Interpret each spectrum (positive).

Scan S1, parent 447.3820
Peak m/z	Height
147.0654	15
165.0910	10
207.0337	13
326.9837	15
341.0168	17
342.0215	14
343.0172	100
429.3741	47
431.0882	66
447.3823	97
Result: Tentative composition C29H51O3+. Some main peaks are unassigned, so the spectrum may be mixed. Observed at 5.5 min.

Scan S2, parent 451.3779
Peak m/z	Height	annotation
151.0762	17	C9H11O2+
165.0887	19
177.0934	24
179.1074	13	C11H15O2+
191.1076	12	C12H15O2+
307.2289	17	C19H31O3+
321.2413	20
335.2603	12	C21H35O3+
409.3329	49	C25H45O4+ loss of C3H6
451.3806	100	C28H51O4+ precursor
Result: Tentative composition C28H51O4+. This scan alone may not settle the call. (p = 0.77). Observed at 5.5 min.

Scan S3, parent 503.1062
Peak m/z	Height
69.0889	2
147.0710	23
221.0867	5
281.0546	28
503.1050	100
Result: Likely siloxane background ion. This scan alone may not settle the call. (p = 0.93). Observed at 5.6 min.

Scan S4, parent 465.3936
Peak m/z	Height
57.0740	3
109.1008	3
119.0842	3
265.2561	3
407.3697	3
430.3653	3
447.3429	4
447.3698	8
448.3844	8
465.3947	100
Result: Fragments with one fitting formula: 109.1008 C8H13+. Observed at 5.6 min.

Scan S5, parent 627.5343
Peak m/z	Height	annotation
119.0875	2
147.1161	2
175.1514	1
269.2273	1	C20H29+
339.2961	1
341.3042	10	C21H41O3+
395.3092	1
592.4916	1
625.5438	2
627.5343	100	C41H71O4+ precursor
Result: Tentative composition C41H71O4+. (p = 0.84). Observed at 5.6 min.

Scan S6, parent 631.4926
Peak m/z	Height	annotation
277.2159	15	C18H29O2+
293.2104	5	C18H29O3+
337.2727	14
351.2524	8	C21H35O4+
613.4828	90	C39H65O5+ loss of H2O
631.4935	100	C39H67O6+ precursor
Result: Tentative composition C39H67O6+. Observed at 5.7 min.

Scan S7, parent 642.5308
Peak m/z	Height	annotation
261.2215	17	C18H29O+
313.2745	62	C19H37O3+
335.2591	30	C21H35O3+
351.2534	15	C21H35O4+
467.3739	81	C28H51O5+
507.4048	100
573.4880	26
589.4833	15	C37H65O5+ loss of 2 H2O + NH3
591.4979	43
642.5314	39	C37H72NO7+ precursor
Result: Tentative composition C37H72NO7+. This ion alone may not settle the call. (p = 0.85). Observed at 5.7 min.

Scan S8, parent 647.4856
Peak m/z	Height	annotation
313.2737	2	C19H37O3+
335.2604	3	C21H35O3+
391.2495	3
478.3646	2
507.3649	4	C28H52NaO6+
559.3964	48	C32H56NaO6+ loss of C5H12O
587.4747	2
629.4745	19	C37H66NaO6+ loss of H2O
630.4804	3
647.4843	100	C37H68NaO7+ precursor
Result: Likely formula C37H68O7 ([M+Na]+, ion C37H68NaO7+). This scan alone may not settle the call. (p = 0.72). Observed at 5.7 min.

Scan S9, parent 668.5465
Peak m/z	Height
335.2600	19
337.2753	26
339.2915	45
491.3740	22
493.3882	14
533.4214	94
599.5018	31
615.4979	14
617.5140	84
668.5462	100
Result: Tentative composition C39H74NO7+. This scan alone may not settle the call. Observed at 5.7 min.

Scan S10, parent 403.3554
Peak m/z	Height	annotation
81.0707	2	C6H9+
109.0651	7	C7H9O+
119.0863	3	C9H11+
137.0602	44	C8H9O2+
139.0756	5	C8H11O2+
160.0862	4
175.1094	6
291.2451	3
385.3472	26	C27H45O+ loss of H2O
403.3566	100	C27H47O2+ precursor
Result: [M+H]+ of C27H46O2; a weak lead is delta-Tocopherol, Cc1cc(O)cc2c1OC(C)(CCCC(C)CCCC(C)CCCC(C)C)CC2 or something close to it. This scan alone may not settle the call. (p = 0.55). Observed at 5.8 min.
Ranked candidates for C27H46O2 [M+H]+: delta-Tocopherol, Cc1cc(O)cc2c1OC(C)(CCCC(C)CCCC(C)CCCC(C)C)CC2 (0.38) | CC1=CC(=O)C=C(CCC(C)CCCC(C)CCCC(C)CCCC(C)C)C1=O (in silico) (0.05) | CC(=CCc1cc(O)c(C)cc1O)CCCC(C)CCCC(C)CCCC(C)C (0.03) | Cc1c(O)ccc2c1CCC(C)(CCCC(C)CCCC(C)CCCC(C)C)O2 (0.03) | Cc1cc(O)cc2c1OC(C)C(CCCC(C)CCCC(C)CCCC(C)C)C2 (0.03) | not listed (0.48)

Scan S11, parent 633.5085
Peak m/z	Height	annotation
227.1284	4	C12H19O4+
277.2153	10
339.2891	26	C21H39O3+
351.2529	17	C21H35O4+
493.3879	7	C30H53O5+
533.4236	3
615.5002	87	C39H67O5+ loss of H2O
633.5098	100	C39H69O6+ precursor
Result: Tentative composition C39H69O6+. Observed at 5.9 min.

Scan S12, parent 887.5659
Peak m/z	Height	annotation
184.0740	6
341.3050	11	C21H41O3+
627.5345	100	C41H71O4+
702.5520	3
887.5785	30
Result: A weak lead: PI 38:4, C47H83O13P, [M+H]+. (p = 0.63). Observed at 5.9 min.

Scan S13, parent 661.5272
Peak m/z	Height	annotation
264.2691	15	C18H34N+
280.2640	5	C18H34NO+
502.4972	43	C34H64NO+
520.5098	100	C34H66NO2+
573.4161	4
600.4710	4
643.5156	18	C36H72N2O5P+ loss of H2O
661.5270	94	C36H74N2O6P+ precursor
Result: Likely the lipid PE-Cer 34:1;O2 (C36H73N2O6P, [M+H]+). (p = 0.73). Observed at 5.9 min.

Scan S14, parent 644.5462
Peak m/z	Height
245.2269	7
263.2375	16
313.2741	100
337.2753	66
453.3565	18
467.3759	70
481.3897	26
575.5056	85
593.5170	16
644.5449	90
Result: Tentative composition C37H74NO7+. Observed at 6.0 min.

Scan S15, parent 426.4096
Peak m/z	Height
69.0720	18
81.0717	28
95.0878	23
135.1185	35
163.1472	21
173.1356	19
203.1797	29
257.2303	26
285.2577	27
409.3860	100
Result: Tentative composition C30H52N+. This scan alone may not settle the call. Observed at 6.0 min.

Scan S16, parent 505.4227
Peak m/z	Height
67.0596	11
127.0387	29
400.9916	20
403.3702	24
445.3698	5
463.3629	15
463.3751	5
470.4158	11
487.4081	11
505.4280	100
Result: Not annotated. Observed at 6.0 min.

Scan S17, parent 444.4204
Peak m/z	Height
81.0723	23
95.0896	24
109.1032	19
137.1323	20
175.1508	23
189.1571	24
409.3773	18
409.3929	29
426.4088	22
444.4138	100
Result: Fragments with one fitting formula: 137.1323 C10H17+. Observed at 6.1 min.

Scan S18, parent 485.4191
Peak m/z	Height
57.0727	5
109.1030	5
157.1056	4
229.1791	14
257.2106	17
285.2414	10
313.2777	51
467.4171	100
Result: Ion formula C29H57O5+; adduct and structure open. This ion alone may not settle the call. Some main peaks are unassigned, so the spectrum may be mixed. Observed at 6.1 min.

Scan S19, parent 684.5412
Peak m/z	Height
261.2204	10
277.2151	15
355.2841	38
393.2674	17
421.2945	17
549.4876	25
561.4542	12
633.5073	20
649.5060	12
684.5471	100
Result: Precursor loses H2O + NH3 to 649.5060. Observed at 6.1 min.

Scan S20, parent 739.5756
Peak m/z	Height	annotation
125.0059	2
184.0741	5
556.5026	17
597.4864	2
598.4936	14	C33H70NNaO4P+
616.5090	2
680.4987	28	C37H72NNaO6P+ loss of C3H9N
680.5256	7
686.5580	4
739.5726	100	C40H81N2NaO6P+ precursor
Result: Tentative composition C40H81N2NaO6P+. This scan alone may not settle the call. (p = 0.69). Observed at 6.1 min.

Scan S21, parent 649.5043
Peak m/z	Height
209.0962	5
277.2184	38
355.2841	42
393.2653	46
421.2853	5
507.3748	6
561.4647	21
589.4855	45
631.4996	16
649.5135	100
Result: Precursor loses C2H4O2 to 589.4855. Observed at 6.2 min.

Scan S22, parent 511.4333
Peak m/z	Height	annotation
155.1427	6	C10H19O+
229.1814	25	C13H25O3+
247.2447	7
257.2104	4
265.2547	3
285.2463	7
311.2619	4
315.2662	4
339.2921	26	C21H39O3+
493.4264	100	C31H57O4+ loss of H2O
Result: Likely formula C31H58O5 ([M+H]+, ion C31H59O5+). This scan alone may not settle the call. (p = 0.81). Observed at 6.3 min.

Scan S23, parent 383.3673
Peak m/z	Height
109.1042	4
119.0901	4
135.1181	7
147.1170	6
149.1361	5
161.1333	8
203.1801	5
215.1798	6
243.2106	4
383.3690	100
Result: Ion formula C28H47+; adduct and structure open. This scan alone may not settle the call. Observed at 6.3 min.

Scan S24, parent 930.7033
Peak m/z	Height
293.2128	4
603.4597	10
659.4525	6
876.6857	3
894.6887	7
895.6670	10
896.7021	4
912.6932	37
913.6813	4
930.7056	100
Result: Precursor loses NH3 to 913.6813, H2O to 912.6932, H2O + NH3 to 895.6670, 2 H2O to 894.6887. Observed at 6.3 min.

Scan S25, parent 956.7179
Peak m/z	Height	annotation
629.4796	2	C39H65O6+
770.5881	2
838.6237	2
904.7051	2
920.6982	12	C57H94NO8+ loss of 2 H2O
921.6699	3
922.7128	7
938.7057	47	C57H96NO9+ loss of H2O
939.6924	2	C57H95O10+ loss of NH3
956.7157	100	C57H98NO10+ precursor
Result: Tentative composition C57H98NO10+. (p = 0.56). Observed at 6.3 min.
Ranked candidates for C57H97NO10 [M+H]+: CCC=CCCC=CCCC=CC(O)C(COC1OC(CO)C(O)C(O)C1O)NC(=O)CCCCCCCCC=CC=CCCCCCOC(=O)CCCCCCCC=CCC=CCCCCC (0.24) | CC=CCCC=CCCC=CC(O)C(COC1OC(CO)C(O)C(O)C1O)NC(=O)CCC=CCC=CCCCCCCCCOC(=O)CCCCCCCCCC=CCC=CCCCCCC (0.04) | CCC=CCCC=CCCC=CC(O)C(COC1OC(CO)C(O)C(O)C1O)NC(=O)CCC=CCC=CCCCCCCCCOC(=O)CCCCCCCCCC=CCC=CCCCCC (0.04) | not listed (0.68)

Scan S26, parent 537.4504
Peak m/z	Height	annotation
245.2253	6
257.2121	76	C15H29O3+
262.2542	45
263.2570	49
281.2722	7
337.2746	53	C21H37O3+
501.4906	7
519.4443	100	C33H59O4+ loss of H2O
519.4974	92
537.4547	91	C33H61O5+ precursor
Result: Likely formula C33H60O5 ([M+H]+, ion C33H61O5+). Likely class: Glycerolipids. (p = 0.96). Observed at 6.4 min.

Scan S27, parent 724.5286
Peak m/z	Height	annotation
337.2768	27
339.2927	11	C24H37N+•
386.2436	4
388.2632	13
425.2938	11
453.3174	9
575.5047	26	C37H67O4+
583.5154	10
689.5446	4
724.5320	100	C41H75NO7P+ precursor
Result: Likely formula C41H74NO7P ([M+H]+, ion C41H75NO7P+). This scan alone may not settle the call. (p = 0.89). Observed at 6.4 min.

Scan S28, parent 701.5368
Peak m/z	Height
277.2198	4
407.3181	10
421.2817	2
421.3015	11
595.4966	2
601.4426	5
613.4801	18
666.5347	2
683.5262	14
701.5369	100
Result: Tentative composition C43H73O7+. This scan alone may not settle the call. Observed at 6.4 min.

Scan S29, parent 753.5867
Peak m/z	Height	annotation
184.0734	5
185.0769	3
186.0798	2
478.3263	5	C22H50NNaO6P+
570.5186	21
570.5490	3
694.5140	26	C38H74NNaO6P+ loss of C3H9N
718.5768	2
736.5891	3
753.5886	100	C41H83N2NaO6P+ precursor
Result: Likely the lipid SM 36:1;O2 (C41H83N2O6P, [M+Na]+). (p = 0.84). Observed at 6.5 min.

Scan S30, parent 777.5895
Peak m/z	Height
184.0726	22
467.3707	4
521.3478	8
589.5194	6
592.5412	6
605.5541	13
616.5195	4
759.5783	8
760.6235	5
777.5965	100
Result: Tentative composition C45H82N2O6P+. Observed at 6.5 min.

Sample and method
Study organism: Homo sapiens/Rattus norvegicus
Sample metadata: method: QTOF positive mode
Title: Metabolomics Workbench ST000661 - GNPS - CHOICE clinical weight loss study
